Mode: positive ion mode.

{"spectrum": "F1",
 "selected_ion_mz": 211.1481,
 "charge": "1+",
 "peakList": [[55.055, 99, "C4H7+"], [83.086, 151, "C6H11+"], [126.092, 198], [155.086, 1000, "C12H11+ (C4H8 lost)"], [156.089, 97], [169.102, 118, "C13H13+ (C3H6 lost)"], [188.096, 169], [194.118, 92], [196.125, 145, "C15H16+•"], [211.148, 871, "C16H19+ (precursor)"]]}
Assignment: Best ion formula, uncertain: C16H19+. Possibly formed in the source. (p = 0.87). It comes off at 3.3 min.

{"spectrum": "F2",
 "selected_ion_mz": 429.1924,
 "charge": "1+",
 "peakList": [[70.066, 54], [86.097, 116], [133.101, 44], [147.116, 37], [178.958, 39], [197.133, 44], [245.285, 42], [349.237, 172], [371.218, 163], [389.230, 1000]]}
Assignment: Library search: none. Formula: undetermined. Precursor loses SO3 to 349.237. Small ions: 86.097 C5H12N+. It comes off at 3.4 min.

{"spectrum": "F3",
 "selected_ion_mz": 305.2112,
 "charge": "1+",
 "peakList": [[81.071, 117, "C6H9+"], [95.086, 108, "C7H11+"], [105.070, 111, "C8H9+"], [119.086, 88, "C9H11+"], [145.102, 86, "C11H13+"], [180.102, 1000], [269.191, 221, "C19H25O+ (2 H2O lost)"], [275.201, 178, "C18H27O2+ (CH2O lost)"], [287.201, 436, "C19H27O2+ (H2O lost)"], [305.211, 542, "C19H29O3+ (precursor)"]]}
Assignment: The ion is C19H29O3+. (p = 0.98). It comes off at 3.7 min.
Ranked candidates for C19H28O3 [M+H]+: 20% CC12CCC3C(CC(O)C4=CCCCC43CO)C1CCC2=O; 17% CC12CCC3C(CC=C4C(O)CCCC43CO)C1CCC2=O; 11% Androst-5-en-17-one, 3.beta.,19-dihydroxy-, CC12CCC3C(CC=C4CC(O)CCC43CO)C1CCC2=O; 52% not listed

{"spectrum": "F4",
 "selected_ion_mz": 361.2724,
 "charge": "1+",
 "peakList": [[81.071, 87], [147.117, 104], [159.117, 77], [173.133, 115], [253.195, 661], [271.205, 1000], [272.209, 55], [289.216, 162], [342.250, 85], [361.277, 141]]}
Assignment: C23H37O3+; most likely C23H36O3 as [M+H]+. No structure assigned. It comes off at 4.6 min.

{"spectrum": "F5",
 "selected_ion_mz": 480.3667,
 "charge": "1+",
 "peakList": [[292.225, 227, "C16H31NNaO2+"], [295.195, 68], [381.277, 87], [411.101, 86], [480.366, 1000, "C26H51NNaO5+ (precursor)"]]}
Assignment: Best ion formula, uncertain: C26H51NNaO5+. (p = 0.54). It comes off at 7.4 min.

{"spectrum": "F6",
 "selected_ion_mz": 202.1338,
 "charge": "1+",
 "peakList": [[120.080, 37, "C8H10N+ (C4H6N2 lost)"], [161.082, 48], [161.107, 76, "C10H13N2+ (C2H3N lost)"], [162.103, 73, "C9H12N3+ (C3H4 lost)"], [162.115, 57, "C10H14N2+•"], [175.098, 34], [179.007, 38], [185.109, 37], [186.103, 90, "C11H12N3+ (CH4 lost)"], [202.134, 1000, "C12H16N3+ (precursor)"]]}
Assignment: Best ion formula, uncertain: C12H16N3+. (p = 0.87). It comes off at 11.8 min.

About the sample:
Organism or sample type: Rattus norvegicus
Acquired on: Q Exactive
Study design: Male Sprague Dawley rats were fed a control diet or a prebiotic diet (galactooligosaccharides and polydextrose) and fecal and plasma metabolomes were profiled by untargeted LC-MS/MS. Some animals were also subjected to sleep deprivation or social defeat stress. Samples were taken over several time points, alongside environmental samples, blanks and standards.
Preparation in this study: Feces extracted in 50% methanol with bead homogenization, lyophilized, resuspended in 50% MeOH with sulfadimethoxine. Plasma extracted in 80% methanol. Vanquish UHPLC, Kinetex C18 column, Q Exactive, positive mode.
Extract: methanol-water methanol-water (1:1)
Treatment: prebiotic diet (GOS and polydextrose)
Time: time point 4
Sleep: sleep deprivation
Latitude and longitude as deposited: 42.06 N, 87.67 W
Strain: Sprague Dawley
Method: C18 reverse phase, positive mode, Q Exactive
Material: feces
Dataset: ONR Primary - Stool and Plasma
